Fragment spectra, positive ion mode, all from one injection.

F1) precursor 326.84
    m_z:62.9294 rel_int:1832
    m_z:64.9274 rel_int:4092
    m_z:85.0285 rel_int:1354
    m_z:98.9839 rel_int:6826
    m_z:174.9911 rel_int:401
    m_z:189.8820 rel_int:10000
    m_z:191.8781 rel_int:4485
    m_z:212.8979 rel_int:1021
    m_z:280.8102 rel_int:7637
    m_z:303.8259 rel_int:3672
Reads as inorganic or metal-containing ion. Estimated probability 0.80. It comes off at 8.3 min.

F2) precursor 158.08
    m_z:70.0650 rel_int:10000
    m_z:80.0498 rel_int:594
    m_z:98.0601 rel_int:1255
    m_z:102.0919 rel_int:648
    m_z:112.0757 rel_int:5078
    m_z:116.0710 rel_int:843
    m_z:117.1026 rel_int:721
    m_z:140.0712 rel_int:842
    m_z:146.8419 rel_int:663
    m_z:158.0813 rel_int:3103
Fragments with one fitting formula: 116.0710 C5H10NO2+, 112.0757 C6H10NO+, 98.0601 C5H8NO+, 80.0498 C5H6N+, 70.0650 C4H8N+. Often a marker: 70.0650 (proline immonium); isomers are possible. It comes off at 8.3 min.

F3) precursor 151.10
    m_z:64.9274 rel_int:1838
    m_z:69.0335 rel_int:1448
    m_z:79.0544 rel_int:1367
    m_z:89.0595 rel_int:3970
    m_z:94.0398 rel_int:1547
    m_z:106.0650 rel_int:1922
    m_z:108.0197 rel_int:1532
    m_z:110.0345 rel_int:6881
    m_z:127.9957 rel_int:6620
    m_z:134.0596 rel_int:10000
Fragments with one fitting formula: 106.0650 C7H8N+, 79.0544 C6H7+. It comes off at 8.3 min.

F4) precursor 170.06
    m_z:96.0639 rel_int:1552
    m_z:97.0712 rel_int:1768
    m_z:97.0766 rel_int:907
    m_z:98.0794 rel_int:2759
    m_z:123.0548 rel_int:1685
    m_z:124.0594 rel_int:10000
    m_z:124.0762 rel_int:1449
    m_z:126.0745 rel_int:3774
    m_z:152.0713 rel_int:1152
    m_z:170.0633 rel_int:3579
No confident match or formula. It comes off at 8.3 min.

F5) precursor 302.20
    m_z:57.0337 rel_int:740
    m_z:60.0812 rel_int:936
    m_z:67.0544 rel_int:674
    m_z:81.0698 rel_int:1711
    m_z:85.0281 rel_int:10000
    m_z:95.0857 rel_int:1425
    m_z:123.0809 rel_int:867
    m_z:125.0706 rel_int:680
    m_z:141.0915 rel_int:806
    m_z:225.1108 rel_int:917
Fragments with one fitting formula: 125.0706 C6H9N2O+, 123.0809 C8H11O+, 95.0857 C7H11+, 85.0281 C4H5O2+, 81.0698 C6H9+, 67.0544 C5H7+, 60.0812 C3H10N+, 57.0337 C3H5O+. Often a marker: 85.0281 (the acylcarnitine marker); isomers are possible. It comes off at 8.3 min.

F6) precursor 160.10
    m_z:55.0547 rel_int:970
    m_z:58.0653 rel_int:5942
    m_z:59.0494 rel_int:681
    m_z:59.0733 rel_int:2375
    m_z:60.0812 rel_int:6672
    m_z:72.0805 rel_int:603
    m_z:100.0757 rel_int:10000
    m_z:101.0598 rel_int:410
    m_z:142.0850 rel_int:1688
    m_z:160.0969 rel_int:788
Unassigned. It comes off at 8.3 min.

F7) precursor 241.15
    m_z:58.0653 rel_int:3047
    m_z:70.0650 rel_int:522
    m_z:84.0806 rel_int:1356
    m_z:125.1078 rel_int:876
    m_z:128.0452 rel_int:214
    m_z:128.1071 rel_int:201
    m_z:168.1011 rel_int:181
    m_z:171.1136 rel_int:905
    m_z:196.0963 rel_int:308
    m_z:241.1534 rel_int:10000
Fragments with one fitting formula: 125.1078 C7H13N2+, 58.0653 C3H8N+. It comes off at 8.4 min.

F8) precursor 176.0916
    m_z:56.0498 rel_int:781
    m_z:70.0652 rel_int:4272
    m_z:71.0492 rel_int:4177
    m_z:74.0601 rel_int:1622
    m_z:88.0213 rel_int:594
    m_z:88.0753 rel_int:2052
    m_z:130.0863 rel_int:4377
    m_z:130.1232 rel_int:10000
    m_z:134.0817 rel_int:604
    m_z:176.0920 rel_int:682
Fragments with one fitting formula: 130.0863 C6H12NO2+, 88.0753 C4H10NO+, 74.0601 C3H8NO+, 71.0492 C4H7O+, 70.0652 C4H8N+, 56.0498 C3H6N+. Often a marker: 70.0652 (proline immonium); isomers are possible. It comes off at 8.4 min.

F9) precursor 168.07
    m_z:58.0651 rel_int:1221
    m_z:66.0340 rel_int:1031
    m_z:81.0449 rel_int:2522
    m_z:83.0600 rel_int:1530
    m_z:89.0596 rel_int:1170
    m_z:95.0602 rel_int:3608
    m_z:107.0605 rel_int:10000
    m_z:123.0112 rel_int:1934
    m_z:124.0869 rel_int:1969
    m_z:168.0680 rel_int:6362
Fragments with one fitting formula: 107.0605 C6H7N2+, 95.0602 C5H7N2+, 89.0596 C4H9O2+, 58.0651 C3H8N+. It comes off at 8.4 min.

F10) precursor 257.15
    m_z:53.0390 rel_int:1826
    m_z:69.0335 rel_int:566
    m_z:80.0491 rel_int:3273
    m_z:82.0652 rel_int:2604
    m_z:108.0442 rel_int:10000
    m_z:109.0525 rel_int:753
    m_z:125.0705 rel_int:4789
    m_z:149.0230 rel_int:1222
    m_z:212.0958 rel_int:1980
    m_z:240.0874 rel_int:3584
Fragments with one fitting formula: 125.0705 C6H9N2O+, 108.0442 C6H6NO+, 82.0652 C5H8N+, 80.0491 C5H6N+, 69.0335 C4H5O+, 53.0390 C4H5+. It comes off at 8.4 min.

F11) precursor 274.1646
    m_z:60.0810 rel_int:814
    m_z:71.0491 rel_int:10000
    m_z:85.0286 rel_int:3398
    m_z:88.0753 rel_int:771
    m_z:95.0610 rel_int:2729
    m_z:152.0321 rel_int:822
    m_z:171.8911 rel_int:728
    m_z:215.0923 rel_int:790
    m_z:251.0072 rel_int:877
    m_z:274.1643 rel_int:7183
Fragments with one fitting formula: 88.0753 C4H10NO+, 85.0286 C4H5O2+, 71.0491 C4H7O+, 60.0810 C3H10N+. Often a marker: 85.0286 (the acylcarnitine marker); isomers are possible. It comes off at 8.4 min.

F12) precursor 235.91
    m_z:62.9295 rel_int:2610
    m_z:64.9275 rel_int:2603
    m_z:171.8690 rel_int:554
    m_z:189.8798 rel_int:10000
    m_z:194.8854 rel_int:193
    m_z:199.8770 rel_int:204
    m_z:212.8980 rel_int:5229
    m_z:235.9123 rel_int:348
Reads as inorganic or metal-containing ion. Estimated probability 0.80. It comes off at 8.4 min.

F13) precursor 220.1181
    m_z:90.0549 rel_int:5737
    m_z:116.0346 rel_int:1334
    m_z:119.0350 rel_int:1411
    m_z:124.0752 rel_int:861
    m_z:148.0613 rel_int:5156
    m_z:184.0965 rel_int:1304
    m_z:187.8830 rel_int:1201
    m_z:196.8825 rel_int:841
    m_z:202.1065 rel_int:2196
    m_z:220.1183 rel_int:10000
Fragments with one fitting formula: 119.0350 C5H3N4+, 116.0346 C4H6NO3+, 90.0549 C3H8NO2+. It comes off at 8.4 min.

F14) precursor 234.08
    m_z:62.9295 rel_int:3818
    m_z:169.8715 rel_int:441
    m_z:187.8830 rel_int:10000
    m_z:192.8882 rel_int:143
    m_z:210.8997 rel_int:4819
Reads as inorganic or metal-containing ion. Estimated probability 0.80. It comes off at 8.4 min.

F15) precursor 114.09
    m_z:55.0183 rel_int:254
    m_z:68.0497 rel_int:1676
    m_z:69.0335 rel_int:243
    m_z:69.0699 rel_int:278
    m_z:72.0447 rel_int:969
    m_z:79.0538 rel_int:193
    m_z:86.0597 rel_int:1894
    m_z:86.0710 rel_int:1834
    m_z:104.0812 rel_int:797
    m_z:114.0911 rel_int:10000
Fragments with one fitting formula: 86.0710 C3H8N3+, 86.0597 C4H8NO+, 72.0447 C3H6NO+, 69.0699 C5H9+, 69.0335 C4H5O+, 68.0497 C4H6N+, 55.0183 C3H3O+. It comes off at 8.4 min.

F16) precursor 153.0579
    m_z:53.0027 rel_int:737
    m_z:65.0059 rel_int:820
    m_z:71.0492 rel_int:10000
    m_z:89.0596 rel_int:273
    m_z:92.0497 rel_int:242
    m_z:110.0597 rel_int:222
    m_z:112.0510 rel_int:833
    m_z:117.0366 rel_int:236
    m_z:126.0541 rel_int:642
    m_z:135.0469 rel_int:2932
Unknown. It comes off at 8.4 min.

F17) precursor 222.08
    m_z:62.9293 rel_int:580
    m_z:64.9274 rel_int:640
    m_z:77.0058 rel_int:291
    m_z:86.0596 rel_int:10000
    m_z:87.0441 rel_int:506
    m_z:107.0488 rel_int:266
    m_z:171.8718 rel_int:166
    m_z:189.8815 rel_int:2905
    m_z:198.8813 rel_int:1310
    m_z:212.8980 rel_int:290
Fragments with one fitting formula: 87.0441 C4H7O2+, 86.0596 C4H8NO+. It comes off at 8.4 min.

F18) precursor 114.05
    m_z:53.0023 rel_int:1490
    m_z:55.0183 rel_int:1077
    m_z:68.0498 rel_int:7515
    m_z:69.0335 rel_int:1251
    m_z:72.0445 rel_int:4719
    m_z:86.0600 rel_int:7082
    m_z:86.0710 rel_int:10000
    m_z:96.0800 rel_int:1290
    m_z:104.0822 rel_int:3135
Not annotated. It comes off at 8.4 min.

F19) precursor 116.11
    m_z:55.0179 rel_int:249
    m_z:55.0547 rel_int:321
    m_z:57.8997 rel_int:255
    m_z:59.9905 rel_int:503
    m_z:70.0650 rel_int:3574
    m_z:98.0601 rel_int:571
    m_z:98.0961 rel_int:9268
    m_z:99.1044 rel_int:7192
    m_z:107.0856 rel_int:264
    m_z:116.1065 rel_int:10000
No confident match or formula. It comes off at 8.4 min.

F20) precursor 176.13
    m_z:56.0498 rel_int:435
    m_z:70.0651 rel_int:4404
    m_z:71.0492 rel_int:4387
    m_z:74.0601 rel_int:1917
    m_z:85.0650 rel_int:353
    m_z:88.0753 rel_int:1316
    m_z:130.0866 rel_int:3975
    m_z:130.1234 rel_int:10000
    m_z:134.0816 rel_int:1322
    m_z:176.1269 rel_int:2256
Fragments with one fitting formula: 134.0816 C5H12NO3+, 130.0866 C6H12NO2+, 74.0601 C3H8NO+, 71.0492 C4H7O+, 70.0651 C4H8N+. Often a marker: 70.0651 (proline immonium); isomers are possible. It comes off at 8.4 min.

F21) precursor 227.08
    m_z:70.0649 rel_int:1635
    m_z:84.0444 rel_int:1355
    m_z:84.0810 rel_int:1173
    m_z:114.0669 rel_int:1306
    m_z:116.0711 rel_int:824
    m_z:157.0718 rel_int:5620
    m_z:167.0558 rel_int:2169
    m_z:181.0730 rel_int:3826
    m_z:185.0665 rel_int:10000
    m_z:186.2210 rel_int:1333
Fragments with one fitting formula: 116.0711 C5H10NO2+, 84.0810 C5H10N+, 84.0444 C4H6NO+, 70.0649 C4H8N+. Often a marker: 70.0649 (proline immonium); isomers are possible. It comes off at 8.4 min.

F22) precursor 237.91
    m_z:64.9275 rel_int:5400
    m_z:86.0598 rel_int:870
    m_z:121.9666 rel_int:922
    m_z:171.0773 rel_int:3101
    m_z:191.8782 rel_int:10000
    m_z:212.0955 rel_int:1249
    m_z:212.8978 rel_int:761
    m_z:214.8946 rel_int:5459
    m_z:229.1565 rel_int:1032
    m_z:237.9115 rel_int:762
Reads as inorganic or metal-containing ion. Estimated probability 0.80. It comes off at 8.4 min.

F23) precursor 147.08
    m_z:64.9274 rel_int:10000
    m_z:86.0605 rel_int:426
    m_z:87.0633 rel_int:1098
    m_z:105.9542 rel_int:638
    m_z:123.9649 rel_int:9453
Reads as inorganic or metal-containing ion. Estimated probability 0.80. It comes off at 8.5 min.

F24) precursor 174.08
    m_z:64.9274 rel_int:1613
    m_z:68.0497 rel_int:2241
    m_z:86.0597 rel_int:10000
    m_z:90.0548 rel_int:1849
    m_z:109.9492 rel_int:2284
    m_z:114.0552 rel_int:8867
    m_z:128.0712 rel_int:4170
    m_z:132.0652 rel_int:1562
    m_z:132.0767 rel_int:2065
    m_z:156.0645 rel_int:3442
Fragments with one fitting formula: 68.0497 C4H6N+. It comes off at 8.5 min.

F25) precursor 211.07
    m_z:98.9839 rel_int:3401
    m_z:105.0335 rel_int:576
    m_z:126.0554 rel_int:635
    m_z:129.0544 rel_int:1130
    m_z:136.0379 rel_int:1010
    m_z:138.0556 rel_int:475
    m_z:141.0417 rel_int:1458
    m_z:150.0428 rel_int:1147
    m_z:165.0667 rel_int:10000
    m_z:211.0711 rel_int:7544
Fragments with one fitting formula: 129.0544 C6H9O3+, 126.0554 C6H8NO2+. It comes off at 8.5 min.

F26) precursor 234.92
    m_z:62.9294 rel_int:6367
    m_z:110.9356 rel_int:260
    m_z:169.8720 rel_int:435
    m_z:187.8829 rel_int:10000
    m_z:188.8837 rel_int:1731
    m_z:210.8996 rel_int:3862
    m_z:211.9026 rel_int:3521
Reads as inorganic or metal-containing ion. Estimated probability 0.80. It comes off at 8.5 min.

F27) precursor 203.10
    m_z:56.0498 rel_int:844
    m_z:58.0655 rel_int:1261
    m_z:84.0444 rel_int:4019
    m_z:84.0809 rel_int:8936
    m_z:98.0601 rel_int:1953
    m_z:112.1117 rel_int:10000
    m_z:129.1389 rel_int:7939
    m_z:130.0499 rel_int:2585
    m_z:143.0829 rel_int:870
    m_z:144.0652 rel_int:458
Fragments with one fitting formula: 58.0655 C3H8N+. It comes off at 8.5 min.

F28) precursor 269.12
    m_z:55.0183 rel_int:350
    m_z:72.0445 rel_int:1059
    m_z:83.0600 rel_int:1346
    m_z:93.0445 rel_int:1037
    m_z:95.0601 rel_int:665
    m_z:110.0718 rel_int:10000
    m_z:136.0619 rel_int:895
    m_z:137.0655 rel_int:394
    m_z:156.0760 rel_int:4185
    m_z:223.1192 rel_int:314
Fragments with one fitting formula: 136.0619 C5H6N5+, 95.0601 C5H7N2+, 83.0600 C4H7N2+. It comes off at 8.5 min.

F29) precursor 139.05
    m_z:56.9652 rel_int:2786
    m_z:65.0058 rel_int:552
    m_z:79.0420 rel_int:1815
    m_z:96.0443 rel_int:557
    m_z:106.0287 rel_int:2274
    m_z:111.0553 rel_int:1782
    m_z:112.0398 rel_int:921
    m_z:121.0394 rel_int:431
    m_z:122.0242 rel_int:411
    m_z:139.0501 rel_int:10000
Fragments with one fitting formula: 121.0394 C6H5N2O+, 112.0398 C5H6NO2+, 111.0553 C5H7N2O+, 96.0443 C5H6NO+. It comes off at 8.5 min.

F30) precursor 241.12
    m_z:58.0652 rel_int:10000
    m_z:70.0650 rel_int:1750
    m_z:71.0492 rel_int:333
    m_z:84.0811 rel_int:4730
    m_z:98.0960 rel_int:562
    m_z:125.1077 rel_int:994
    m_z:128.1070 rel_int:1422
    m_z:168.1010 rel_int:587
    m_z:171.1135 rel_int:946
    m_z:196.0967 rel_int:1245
Fragments with one fitting formula: 128.1070 C7H14NO+, 125.1077 C7H13N2+, 98.0960 C6H12N+, 84.0811 C5H10N+, 70.0650 C4H8N+, 58.0652 C3H8N+. Often a marker: 84.0811 (lysine or pipecolate immonium), 70.0650 (proline immonium); isomers are possible. It comes off at 8.5 min.

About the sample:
Organism: Homo sapiens
Instrument: Q Exactive
This injection: material: urine; method: pHILIC, Q Exactive, positive mode MS/MS; extract: chloroform/methanol/water (1:3:1); clinical group: resistant hypertension patients; smoking: NonSmoker
Data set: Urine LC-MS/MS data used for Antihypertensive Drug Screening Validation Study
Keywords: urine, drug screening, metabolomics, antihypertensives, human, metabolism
